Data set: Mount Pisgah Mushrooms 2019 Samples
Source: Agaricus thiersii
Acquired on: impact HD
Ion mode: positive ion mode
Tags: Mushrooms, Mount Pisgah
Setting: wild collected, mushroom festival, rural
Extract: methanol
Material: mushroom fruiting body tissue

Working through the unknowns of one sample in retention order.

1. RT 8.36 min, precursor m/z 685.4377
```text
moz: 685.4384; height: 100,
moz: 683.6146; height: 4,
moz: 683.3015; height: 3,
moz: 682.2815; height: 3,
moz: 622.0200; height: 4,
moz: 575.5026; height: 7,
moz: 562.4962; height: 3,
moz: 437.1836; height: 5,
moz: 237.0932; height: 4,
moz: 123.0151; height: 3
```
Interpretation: Best ion formula, uncertain: C42H63NaO4P+. This ion alone may not settle the call.

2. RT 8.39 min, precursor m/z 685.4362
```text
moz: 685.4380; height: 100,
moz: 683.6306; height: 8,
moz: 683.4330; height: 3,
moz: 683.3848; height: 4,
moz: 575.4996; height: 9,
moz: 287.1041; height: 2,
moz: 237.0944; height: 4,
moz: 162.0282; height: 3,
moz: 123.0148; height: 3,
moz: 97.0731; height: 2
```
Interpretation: Best ion formula, uncertain: C42H63NaO4P+. This ion alone may not settle the call.

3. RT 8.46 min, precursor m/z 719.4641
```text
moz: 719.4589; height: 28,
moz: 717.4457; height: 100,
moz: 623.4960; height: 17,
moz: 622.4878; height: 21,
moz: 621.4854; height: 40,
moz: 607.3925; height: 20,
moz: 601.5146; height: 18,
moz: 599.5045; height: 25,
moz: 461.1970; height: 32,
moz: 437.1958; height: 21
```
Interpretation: Best ion formula, uncertain: C39H69NaO8P+.

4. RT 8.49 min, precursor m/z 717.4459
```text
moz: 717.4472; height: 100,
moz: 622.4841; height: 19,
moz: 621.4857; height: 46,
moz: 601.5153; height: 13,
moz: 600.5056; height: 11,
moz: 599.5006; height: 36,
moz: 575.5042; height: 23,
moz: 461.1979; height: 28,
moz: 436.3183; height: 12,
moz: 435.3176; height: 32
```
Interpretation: Best ion formula, uncertain: C39H67NaO8P+. A better scan would help confirm this.

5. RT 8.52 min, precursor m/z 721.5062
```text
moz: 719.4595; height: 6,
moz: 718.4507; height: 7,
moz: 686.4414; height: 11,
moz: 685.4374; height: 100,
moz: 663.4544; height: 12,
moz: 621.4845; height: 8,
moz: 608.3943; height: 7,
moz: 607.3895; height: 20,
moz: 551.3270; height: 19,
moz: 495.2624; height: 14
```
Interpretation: Best ion formula, uncertain: C44H70N2O4P+. This ion alone may not settle the call. Some main peaks are unassigned, so the spectrum may be mixed.

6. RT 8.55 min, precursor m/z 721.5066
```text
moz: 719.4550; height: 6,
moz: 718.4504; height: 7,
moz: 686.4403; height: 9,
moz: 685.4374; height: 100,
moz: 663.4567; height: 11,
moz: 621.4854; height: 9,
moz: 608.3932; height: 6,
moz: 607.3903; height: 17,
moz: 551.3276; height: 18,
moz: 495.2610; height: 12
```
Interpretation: Best ion formula, uncertain: C44H70N2O4P+. This ion alone may not settle the call. Some main peaks are unassigned, so the spectrum may be mixed.

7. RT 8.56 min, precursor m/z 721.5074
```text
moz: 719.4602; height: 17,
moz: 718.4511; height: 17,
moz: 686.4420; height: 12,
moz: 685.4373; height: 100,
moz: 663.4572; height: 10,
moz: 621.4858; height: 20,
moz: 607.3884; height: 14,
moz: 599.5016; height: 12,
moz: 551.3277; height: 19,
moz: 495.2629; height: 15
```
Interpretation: Best ion formula, uncertain: C44H70N2O4P+. This ion alone may not settle the call. Some main peaks are unassigned, so the spectrum may be mixed.

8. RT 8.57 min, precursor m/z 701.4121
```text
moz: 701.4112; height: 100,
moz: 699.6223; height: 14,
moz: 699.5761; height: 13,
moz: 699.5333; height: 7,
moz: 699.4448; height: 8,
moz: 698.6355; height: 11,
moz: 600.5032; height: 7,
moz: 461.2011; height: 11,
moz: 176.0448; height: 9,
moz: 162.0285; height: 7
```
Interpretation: Best ion formula, uncertain: C42H63KO4P+. This ion alone may not settle the call.

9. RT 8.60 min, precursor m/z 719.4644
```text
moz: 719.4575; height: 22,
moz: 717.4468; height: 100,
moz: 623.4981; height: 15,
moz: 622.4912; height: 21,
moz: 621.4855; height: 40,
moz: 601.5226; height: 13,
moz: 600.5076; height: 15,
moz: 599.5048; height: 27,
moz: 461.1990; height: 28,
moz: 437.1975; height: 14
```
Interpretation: Best ion formula, uncertain: C39H69NaO8P+.

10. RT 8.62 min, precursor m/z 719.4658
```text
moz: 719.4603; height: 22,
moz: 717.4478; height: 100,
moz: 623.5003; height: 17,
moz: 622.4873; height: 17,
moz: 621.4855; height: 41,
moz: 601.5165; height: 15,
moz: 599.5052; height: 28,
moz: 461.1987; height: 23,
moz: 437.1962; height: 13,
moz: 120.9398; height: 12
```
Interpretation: Best ion formula, uncertain: C39H69NaO8P+.

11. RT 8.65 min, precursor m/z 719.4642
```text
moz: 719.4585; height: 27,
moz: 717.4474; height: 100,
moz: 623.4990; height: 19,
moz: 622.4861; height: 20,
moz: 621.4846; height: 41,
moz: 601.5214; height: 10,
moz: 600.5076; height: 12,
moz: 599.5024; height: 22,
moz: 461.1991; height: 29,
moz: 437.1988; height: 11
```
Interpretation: Best ion formula, uncertain: C39H69NaO8P+.

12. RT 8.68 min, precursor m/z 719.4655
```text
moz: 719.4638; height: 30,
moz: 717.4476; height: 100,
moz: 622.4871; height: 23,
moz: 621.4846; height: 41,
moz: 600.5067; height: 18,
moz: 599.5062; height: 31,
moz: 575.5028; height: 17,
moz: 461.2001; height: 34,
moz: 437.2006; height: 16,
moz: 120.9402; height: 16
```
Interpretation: Best ion formula, uncertain: C39H69NaO8P+.

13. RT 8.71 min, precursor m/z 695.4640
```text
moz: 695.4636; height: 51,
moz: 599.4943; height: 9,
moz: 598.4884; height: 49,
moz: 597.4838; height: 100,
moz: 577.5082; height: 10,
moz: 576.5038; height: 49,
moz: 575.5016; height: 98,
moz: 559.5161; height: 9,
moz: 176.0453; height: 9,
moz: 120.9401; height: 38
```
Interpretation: Likely the lipid PA 34:2 (C37H69O8P, [M+Na]+). Estimated probability 0.88.
Assigned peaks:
- 695.4636 precursor
- 597.4838 C37H66NaO4+
- 575.5016 C35H68NaO4+

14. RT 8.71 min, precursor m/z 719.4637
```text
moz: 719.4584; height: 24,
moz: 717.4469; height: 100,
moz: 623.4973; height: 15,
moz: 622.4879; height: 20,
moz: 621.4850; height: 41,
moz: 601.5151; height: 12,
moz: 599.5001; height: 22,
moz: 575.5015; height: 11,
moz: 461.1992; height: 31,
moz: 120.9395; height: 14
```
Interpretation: Best ion formula, uncertain: C39H69NaO8P+.

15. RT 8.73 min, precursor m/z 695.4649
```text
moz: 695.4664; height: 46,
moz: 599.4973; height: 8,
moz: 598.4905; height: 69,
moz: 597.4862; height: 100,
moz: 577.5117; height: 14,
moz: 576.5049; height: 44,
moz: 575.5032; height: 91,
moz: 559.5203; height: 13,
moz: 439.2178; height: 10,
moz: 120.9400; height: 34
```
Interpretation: Likely the lipid PA 34:2 (C37H69O8P, [M+Na]+). Estimated probability 0.89.
Assigned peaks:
- 695.4664 precursor
- 598.4905 C37H67NaO4+•
- 597.4862 C37H66NaO4+
- 575.5032 C35H68NaO4+

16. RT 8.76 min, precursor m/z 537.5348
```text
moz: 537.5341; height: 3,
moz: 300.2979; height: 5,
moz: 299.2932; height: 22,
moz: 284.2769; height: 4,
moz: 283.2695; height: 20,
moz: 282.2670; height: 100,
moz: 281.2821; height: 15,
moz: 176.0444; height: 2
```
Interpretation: Candidate ion formulas, none certain: C34H69N2O2+ (score 0.14, explains 40%).

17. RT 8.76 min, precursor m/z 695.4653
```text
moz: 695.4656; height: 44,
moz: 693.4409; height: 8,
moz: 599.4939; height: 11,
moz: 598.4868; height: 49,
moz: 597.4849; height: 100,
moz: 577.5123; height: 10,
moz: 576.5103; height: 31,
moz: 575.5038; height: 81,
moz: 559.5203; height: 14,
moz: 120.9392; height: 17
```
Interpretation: Likely the lipid PA 34:2 (C37H69O8P, [M+Na]+). Estimated probability 0.88.
Assigned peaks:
- 695.4656 precursor
- 597.4849 C37H66NaO4+
- 575.5038 C35H68NaO4+

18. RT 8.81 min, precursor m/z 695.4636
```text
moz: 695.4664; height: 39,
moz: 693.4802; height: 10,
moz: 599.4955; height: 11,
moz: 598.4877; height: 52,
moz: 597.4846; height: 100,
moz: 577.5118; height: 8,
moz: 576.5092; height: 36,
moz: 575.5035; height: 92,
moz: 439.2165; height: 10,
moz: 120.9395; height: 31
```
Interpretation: Likely the lipid PA 34:2 (C37H69O8P, [M+Na]+). Estimated probability 0.88.
Assigned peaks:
- 695.4664 precursor
- 597.4846 C37H66NaO4+
- 575.5035 C35H68NaO4+

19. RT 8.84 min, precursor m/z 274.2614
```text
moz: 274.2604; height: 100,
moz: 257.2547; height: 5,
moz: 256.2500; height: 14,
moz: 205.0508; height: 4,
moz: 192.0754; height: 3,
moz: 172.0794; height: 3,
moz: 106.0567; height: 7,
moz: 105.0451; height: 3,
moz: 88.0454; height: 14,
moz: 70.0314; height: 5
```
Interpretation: Neutral losses: H2O to 256.2500.

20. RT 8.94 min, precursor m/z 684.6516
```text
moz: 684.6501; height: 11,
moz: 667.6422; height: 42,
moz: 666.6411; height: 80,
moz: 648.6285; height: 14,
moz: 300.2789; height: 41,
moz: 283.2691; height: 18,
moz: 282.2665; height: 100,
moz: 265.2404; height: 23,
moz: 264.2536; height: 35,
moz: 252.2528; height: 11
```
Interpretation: Best ion formula, uncertain: C42H86NO5+.

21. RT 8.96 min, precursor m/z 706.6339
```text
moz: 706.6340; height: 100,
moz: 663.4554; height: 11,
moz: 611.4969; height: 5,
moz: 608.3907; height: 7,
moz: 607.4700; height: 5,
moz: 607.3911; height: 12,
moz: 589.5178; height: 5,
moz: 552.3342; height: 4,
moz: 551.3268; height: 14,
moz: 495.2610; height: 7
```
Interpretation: Best ion formula, uncertain: C42H85NNaO5+. This ion alone may not settle the call.

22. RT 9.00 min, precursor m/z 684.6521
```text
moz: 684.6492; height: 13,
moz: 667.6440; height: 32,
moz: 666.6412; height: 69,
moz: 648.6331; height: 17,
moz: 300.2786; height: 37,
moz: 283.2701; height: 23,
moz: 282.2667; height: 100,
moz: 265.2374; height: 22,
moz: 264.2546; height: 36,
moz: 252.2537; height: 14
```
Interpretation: Best ion formula, uncertain: C42H86NO5+.

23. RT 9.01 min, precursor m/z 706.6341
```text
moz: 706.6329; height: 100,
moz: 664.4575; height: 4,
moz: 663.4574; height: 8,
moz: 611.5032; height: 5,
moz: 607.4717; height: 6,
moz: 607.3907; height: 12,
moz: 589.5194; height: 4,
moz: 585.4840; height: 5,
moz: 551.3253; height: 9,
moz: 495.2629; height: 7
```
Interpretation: Best ion formula, uncertain: C42H85NNaO5+. This ion alone may not settle the call.

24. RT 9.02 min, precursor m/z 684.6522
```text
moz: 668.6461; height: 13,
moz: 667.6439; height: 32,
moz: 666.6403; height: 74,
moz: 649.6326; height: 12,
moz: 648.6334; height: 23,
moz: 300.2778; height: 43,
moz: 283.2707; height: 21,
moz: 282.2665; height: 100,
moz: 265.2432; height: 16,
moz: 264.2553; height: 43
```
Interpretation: Best ion formula, uncertain: C42H86NO5+. Some main peaks are unassigned, so the spectrum may be mixed.

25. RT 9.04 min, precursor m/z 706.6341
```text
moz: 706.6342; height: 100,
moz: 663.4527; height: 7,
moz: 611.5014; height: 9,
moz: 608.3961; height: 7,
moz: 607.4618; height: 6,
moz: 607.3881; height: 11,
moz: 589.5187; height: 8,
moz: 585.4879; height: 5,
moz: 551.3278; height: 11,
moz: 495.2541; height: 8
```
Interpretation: Best ion formula, uncertain: C42H85NNaO5+. This ion alone may not settle the call.

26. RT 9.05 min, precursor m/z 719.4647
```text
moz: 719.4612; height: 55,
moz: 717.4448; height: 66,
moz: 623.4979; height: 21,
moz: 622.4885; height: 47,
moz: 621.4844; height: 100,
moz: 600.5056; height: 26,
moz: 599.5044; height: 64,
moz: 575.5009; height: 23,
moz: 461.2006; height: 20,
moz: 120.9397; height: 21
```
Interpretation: C39H69NaO8P+; most likely C39H69O8P as [M+Na]+. No structure assigned.

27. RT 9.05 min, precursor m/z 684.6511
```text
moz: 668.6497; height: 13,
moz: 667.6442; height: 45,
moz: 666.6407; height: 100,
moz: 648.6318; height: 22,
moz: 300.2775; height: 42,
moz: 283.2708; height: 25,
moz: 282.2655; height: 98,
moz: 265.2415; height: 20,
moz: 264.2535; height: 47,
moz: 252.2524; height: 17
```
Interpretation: C42H86NO5+; most likely C42H85NO5 as [M+H]+. No structure assigned. Some main peaks are unassigned, so the spectrum may be mixed.

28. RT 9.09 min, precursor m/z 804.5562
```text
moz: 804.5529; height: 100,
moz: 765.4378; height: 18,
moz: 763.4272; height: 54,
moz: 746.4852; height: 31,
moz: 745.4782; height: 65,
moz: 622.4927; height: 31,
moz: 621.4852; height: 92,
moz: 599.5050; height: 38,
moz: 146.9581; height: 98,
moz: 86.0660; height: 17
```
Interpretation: Best ion formula, uncertain: C44H80NNaO8P+. Estimated probability 0.78.
Assigned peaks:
- 804.5529 precursor
- 746.4852 C41H72NaO8P+•
- 745.4782 C41H71NaO8P+
- 599.5050 C39H67O4+

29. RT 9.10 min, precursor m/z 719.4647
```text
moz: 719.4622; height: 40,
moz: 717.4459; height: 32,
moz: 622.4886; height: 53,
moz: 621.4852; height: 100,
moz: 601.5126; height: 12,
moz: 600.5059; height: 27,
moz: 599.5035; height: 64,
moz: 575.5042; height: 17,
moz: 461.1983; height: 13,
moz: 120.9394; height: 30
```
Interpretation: Best ion formula, uncertain: C39H69NaO8P+. Estimated probability 0.51.
Assigned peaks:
- 719.4622 precursor
- 621.4852 C39H66NaO4+
- 599.5035 C37H68NaO4+

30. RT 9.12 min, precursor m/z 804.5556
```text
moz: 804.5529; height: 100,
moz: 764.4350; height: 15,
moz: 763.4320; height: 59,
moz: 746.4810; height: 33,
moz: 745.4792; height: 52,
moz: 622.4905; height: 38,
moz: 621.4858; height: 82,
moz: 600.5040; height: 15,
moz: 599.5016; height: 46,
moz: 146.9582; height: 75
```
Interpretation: A weak lead: PC 36:4, C44H80NO8P, [M+Na]+. Estimated probability 0.65.
Assigned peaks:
- 804.5529 precursor
- 745.4792 C41H71NaO8P+
